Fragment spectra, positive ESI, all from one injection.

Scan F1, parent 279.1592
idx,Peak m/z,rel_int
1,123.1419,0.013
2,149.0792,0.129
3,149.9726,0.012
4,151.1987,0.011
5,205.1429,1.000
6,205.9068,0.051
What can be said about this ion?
Ion formula C16H23O4+; adduct and structure open. This scan alone may not settle the call. Eluted at 21.9 min.

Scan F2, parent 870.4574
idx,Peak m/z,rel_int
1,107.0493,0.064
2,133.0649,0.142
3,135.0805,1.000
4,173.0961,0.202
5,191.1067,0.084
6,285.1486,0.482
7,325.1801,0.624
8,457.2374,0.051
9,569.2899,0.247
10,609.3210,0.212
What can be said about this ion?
Ion C54H64NO9+, likely [M+NH4]+ of C54H60O9; structure open. Class: Benzene and substituted derivatives. Eluted at 21.9 min.
Chance of each structure for C54H60O9 [M+NH4]+: CC1(C)c2ccc(cc2)OCC(O)COc2ccc(cc2)C(C)(C)c2ccc(cc2)OCC(O)COc2ccc(cc2)C(C)(C)c2ccc(cc2)OCC(O)COc2ccc1cc2, p=16% | CC(C)(c1ccc(O)cc1)c1ccc(OCC(O)COc2ccc(C(C)(C)c3ccc(OCC(O)COc4ccc(C(C)(C)c5ccc(OCC6CO6)cc5)cc4)cc3)cc2)cc1 (in silico), p=6% | C=C(C)c1ccccc1OCC(O)COc1ccc(C(C)(C)c2ccc(OCC(O)COc3ccc(C(C)(C)c4ccc(OCC(O)COc5ccccc5)cc4)cc3)cc2)cc1 (in silico), p=3% | something else, p=75%
Annotated peaks: 609.3210: C39H45O6+ | 569.2899: C36H41O6+ | 457.2374: C30H33O4+ | 325.1801: C21H25O3+ | 285.1486: C18H21O3+ | 191.1067: C12H15O2+ | 173.0961: C12H13O+ | 135.0805: C9H11O+ | 133.0649: C9H9O+ | 107.0493: C7H7O+

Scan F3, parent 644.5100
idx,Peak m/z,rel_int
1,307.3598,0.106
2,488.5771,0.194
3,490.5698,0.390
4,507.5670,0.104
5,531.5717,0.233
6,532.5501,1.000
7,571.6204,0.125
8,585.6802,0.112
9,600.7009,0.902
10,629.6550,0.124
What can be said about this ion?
Reads as inorganic or metal-containing ion. Eluted at 22.0 min.

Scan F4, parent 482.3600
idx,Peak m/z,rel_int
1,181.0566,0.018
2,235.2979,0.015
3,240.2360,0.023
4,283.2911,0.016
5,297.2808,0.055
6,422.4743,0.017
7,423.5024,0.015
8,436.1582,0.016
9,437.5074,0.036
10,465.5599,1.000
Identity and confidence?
Ion formula C24H53NO6P+; adduct and structure open. This scan alone may not settle the call. Some main peaks are unassigned, so the spectrum may be mixed. Eluted at 22.0 min.

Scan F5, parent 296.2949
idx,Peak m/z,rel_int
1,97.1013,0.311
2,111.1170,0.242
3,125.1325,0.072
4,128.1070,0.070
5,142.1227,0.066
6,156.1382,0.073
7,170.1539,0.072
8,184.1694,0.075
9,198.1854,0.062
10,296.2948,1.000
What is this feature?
Ion C19H38NO+, likely [M+H]+ of C19H37NO; structure open. Eluted at 22.0 min.
Annotated peaks: 296.2948: C19H38NO+ (precursor) | 198.1854: C12H24NO+ (loss of C7H14) | 184.1694: C11H22NO+ | 170.1539: C10H20NO+ | 156.1382: C9H18NO+ | 142.1227: C8H16NO+ | 128.1070: C7H14NO+ | 125.1325: C9H17+ | 111.1170: C8H15+ | 97.1013: C7H13+

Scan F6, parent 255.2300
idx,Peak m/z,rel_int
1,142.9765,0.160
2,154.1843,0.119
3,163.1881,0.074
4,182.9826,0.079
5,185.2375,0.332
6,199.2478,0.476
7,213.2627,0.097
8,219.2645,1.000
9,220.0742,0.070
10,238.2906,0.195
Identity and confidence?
Ion formula probably C16H31O2+. This scan alone may not settle the call. Some main peaks are unassigned, so the spectrum may be mixed. Eluted at 22.2 min.

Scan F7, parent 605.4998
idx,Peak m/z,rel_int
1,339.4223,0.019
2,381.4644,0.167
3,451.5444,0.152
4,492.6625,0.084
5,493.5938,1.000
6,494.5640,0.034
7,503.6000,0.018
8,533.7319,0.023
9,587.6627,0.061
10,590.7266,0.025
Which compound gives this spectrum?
Reads as inorganic or metal-containing ion. Eluted at 22.2 min.

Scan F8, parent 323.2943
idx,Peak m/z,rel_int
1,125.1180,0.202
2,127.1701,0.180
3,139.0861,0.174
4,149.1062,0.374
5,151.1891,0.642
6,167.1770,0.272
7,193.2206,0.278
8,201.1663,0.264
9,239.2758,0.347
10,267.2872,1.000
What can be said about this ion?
Ion formula C21H39O2+; adduct and structure open. This scan alone may not settle the call. Some main peaks are unassigned, so the spectrum may be mixed. Eluted at 22.3 min.

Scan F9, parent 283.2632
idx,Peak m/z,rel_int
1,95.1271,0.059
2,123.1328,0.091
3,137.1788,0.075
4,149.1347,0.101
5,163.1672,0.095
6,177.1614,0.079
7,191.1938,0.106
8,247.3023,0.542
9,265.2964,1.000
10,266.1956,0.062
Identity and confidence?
Ion formula C18H35O2+; adduct and structure open. This scan alone may not settle the call. Some main peaks are unassigned, so the spectrum may be mixed. Eluted at 22.3 min.

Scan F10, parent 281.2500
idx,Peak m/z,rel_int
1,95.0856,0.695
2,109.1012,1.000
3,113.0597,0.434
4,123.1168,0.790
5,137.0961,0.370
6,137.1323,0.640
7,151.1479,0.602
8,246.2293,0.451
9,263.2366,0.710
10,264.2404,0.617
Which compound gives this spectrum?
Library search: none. Formula: undetermined. Eluted at 22.3 min.

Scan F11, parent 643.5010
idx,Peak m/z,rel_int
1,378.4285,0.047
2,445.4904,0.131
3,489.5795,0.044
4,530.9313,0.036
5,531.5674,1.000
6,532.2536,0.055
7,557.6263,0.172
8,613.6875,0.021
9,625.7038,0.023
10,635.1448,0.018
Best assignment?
Reads as inorganic or metal-containing ion. Eluted at 22.3 min.

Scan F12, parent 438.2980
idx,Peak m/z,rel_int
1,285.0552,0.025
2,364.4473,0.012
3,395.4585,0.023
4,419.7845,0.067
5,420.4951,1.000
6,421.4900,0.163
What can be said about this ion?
Ion formula C21H45NO6P+; adduct and structure open. This scan alone may not settle the call. Some main peaks are unassigned, so the spectrum may be mixed. Eluted at 22.3 min.

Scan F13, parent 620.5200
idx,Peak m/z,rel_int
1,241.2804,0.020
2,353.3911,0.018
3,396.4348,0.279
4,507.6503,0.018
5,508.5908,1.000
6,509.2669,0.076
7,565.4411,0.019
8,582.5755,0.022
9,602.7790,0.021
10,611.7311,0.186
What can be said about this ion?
Reads as inorganic or metal-containing ion. Eluted at 22.4 min.

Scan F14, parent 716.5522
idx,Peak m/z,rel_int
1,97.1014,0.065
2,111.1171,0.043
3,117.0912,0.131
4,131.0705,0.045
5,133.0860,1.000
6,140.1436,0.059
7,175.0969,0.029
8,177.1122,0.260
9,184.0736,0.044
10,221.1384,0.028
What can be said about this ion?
Tentatively CCCCCCCCCCCCCCOCCOCCOCCOCCOCCOCCOCCOCCOCCOCCOCCO or a related isomer (C36H74O12, [M+NH4]+). Eluted at 22.6 min.
Chance of each structure for C36H74O12 [M+NH4]+: CCCCCCCCCCCCCCOCCOCCOCCOCCOCCOCCOCCOCCOCCOCCOCCO, p=52% | something else, p=48%
Annotated peaks: 177.1122: C8H17O4+ | 133.0860: C6H13O3+ | 131.0705: C6H11O3+ | 117.0912: C6H13O2+ | 111.1171: C8H15+ | 97.1014: C7H13+

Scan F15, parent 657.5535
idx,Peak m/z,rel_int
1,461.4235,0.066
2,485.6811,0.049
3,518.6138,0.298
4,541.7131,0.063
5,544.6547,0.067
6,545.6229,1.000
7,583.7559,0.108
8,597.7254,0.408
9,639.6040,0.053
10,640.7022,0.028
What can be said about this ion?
Reads as inorganic or metal-containing ion. Eluted at 22.7 min.

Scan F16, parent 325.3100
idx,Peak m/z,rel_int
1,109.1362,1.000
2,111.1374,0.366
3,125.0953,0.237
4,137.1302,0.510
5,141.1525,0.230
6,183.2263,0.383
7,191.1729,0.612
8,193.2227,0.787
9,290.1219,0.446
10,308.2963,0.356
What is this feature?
Ion formula C21H41O2+; adduct and structure open. This scan alone may not settle the call. Some main peaks are unassigned, so the spectrum may be mixed. Eluted at 22.8 min.

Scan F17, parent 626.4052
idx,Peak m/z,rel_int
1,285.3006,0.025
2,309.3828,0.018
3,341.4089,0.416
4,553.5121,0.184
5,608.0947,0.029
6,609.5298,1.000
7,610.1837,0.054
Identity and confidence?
Ion formula C37H56NO7+; adduct and structure open. This scan alone may not settle the call. Some main peaks are unassigned, so the spectrum may be mixed. Eluted at 22.8 min.

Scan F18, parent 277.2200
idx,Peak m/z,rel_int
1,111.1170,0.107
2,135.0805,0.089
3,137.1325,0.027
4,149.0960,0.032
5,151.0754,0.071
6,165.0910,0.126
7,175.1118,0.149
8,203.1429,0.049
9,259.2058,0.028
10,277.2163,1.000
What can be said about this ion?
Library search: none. Formula: undetermined. Eluted at 22.8 min.

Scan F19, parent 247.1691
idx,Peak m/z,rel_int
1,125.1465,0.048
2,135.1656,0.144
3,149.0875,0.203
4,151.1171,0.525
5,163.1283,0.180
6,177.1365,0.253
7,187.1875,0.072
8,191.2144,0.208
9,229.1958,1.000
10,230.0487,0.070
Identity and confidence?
Ion formula C16H23O2+; adduct and structure open. This scan alone may not settle the call. Some main peaks are unassigned, so the spectrum may be mixed. Eluted at 22.8 min.

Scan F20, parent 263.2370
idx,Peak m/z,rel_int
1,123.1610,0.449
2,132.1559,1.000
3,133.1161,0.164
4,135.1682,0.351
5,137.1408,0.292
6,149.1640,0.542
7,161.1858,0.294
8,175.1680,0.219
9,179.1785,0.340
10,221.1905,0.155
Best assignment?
Ion formula probably C18H31O+. This scan alone may not settle the call. Some main peaks are unassigned, so the spectrum may be mixed. Eluted at 22.9 min.

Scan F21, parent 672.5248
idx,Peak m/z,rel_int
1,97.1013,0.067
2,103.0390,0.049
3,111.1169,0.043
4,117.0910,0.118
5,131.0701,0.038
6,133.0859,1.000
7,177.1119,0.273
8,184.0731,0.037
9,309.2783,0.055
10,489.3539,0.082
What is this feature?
Ion C34H74NO11+, likely [M+NH4]+ of C34H70O11; structure open. This scan alone may not settle the call. Eluted at 22.9 min.
Chance of each structure for C34H70O11 [M+NH4]+: CCCCCCCCCCCCCCOCCOCCOCCOCCOCCOCCOCCOCCOCCOCCO, p=39% | something else, p=61%
Annotated peaks: 309.2783: C20H37O2+ | 177.1119: C8H17O4+ | 133.0859: C6H13O3+ | 117.0910: C6H13O2+ | 111.1169: C8H15+ | 103.0390: C4H7O3+ | 97.1013: C7H13+

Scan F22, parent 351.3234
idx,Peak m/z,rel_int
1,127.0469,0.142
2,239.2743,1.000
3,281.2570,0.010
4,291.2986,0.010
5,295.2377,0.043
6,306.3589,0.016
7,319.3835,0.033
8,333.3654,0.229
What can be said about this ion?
Ion C19H39N6+, likely [M+H]+ of C19H38N6; structure open. This scan alone may not settle the call. Eluted at 23.0 min.
Chance of each structure for C19H38N6 [M+H]+: CC(C)(C)CC(C)(C)Nc1nc(N)nc(NC(C)(C)CC(C)(C)C)n1 (in silico), p=13% | something else, p=87%

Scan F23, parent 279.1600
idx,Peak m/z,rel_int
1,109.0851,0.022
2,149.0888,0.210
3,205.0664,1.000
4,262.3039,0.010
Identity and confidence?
Ion formula C16H23O4+; adduct and structure open. This scan alone may not settle the call. Some main peaks are unassigned, so the spectrum may be mixed. Eluted at 23.0 min.

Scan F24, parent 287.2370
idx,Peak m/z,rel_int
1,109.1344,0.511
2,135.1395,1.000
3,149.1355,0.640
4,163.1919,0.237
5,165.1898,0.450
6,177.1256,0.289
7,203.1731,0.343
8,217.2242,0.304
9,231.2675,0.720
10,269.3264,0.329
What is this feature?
Ion formula C20H31O+; adduct and structure open. This scan alone may not settle the call. Some main peaks are unassigned, so the spectrum may be mixed. Eluted at 23.1 min.

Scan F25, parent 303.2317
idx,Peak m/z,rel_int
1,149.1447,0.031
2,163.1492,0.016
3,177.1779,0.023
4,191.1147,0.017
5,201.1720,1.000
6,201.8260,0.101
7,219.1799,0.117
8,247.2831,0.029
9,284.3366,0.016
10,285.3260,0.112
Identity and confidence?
Ion formula probably C20H31O2+. This scan alone may not settle the call. Some main peaks are unassigned, so the spectrum may be mixed. Eluted at 23.2 min.

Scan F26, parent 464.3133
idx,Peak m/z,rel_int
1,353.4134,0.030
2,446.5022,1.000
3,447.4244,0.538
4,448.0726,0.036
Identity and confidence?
Ion formula C23H47NO6P+; adduct and structure open. This scan alone may not settle the call. Some main peaks are unassigned, so the spectrum may be mixed. Eluted at 23.2 min.

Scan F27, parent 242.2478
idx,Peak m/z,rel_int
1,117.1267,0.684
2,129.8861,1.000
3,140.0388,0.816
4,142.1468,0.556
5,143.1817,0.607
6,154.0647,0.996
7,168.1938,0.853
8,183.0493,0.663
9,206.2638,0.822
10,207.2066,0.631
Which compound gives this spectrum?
Ion formula probably C15H32NO+. This scan alone may not settle the call. Some main peaks are unassigned, so the spectrum may be mixed. Eluted at 23.3 min.

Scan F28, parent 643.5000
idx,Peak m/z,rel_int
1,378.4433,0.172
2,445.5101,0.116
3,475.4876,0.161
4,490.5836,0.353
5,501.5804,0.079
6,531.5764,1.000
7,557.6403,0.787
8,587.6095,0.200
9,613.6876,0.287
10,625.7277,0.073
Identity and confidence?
Reads as inorganic or metal-containing ion. Eluted at 23.4 min.

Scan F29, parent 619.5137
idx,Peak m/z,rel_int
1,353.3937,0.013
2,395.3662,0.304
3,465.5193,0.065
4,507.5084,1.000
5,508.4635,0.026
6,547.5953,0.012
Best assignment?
Reads as inorganic or metal-containing ion. Eluted at 23.4 min.

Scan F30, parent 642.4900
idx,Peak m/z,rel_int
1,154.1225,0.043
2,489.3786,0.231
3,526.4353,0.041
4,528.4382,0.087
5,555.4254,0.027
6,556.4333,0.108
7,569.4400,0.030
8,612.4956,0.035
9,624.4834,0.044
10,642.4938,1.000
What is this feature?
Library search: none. Tentative formulas, best first: C36H68NO8+ (score 0.09, explains 96%). Mass differences fit H2O to 624.4834. Eluted at 23.5 min.

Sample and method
Organism or sample type: Homo sapiens
Acquired on: LTQ Orbitrap Velos
Preparation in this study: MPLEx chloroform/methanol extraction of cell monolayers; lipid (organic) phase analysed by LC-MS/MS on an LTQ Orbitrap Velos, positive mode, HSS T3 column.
Treatment: icMERS-CoV infection
Method: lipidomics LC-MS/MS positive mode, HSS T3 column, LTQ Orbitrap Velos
Material: primary human airway epithelial cells
Time: 12 h
Data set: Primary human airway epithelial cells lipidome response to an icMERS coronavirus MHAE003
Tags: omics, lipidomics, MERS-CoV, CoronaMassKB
